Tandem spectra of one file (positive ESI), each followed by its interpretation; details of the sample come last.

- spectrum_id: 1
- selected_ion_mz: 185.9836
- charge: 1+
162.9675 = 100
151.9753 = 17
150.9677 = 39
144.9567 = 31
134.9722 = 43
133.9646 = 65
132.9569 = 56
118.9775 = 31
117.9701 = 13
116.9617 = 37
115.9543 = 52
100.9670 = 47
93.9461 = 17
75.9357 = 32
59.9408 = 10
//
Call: Likely inorganic or metal-containing ion. Observed at 0.3 min.

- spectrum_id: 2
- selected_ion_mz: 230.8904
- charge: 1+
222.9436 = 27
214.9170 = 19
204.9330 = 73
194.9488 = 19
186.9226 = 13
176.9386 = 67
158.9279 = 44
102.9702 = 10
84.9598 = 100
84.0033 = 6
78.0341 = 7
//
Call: Likely inorganic or metal-containing ion. Observed at 1.0 min.

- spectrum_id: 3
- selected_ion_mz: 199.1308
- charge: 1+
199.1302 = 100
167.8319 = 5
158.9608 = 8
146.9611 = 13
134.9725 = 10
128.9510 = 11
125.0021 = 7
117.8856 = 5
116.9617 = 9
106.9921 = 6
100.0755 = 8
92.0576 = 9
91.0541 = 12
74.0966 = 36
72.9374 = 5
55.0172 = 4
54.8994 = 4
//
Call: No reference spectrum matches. No formula scored well. Observed at 3.1 min.

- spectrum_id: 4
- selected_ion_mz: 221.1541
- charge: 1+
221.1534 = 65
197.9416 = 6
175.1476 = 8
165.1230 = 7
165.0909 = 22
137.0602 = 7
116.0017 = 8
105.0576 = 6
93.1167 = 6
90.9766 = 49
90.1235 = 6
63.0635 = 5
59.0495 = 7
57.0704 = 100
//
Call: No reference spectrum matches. No formula scored well. Neutral losses: C4H8 to 165.0909. Observed at 5.1 min.

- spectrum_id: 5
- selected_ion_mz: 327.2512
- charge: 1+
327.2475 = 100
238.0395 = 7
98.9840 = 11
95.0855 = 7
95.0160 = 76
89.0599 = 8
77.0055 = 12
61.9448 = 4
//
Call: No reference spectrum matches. No formula scored well. Observed at 5.6 min.

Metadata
Mass spectrometer: Q Exactive
Study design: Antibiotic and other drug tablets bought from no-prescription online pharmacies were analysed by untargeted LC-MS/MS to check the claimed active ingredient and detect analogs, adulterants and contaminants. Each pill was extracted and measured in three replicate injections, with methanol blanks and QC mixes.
Run type: blank
Method: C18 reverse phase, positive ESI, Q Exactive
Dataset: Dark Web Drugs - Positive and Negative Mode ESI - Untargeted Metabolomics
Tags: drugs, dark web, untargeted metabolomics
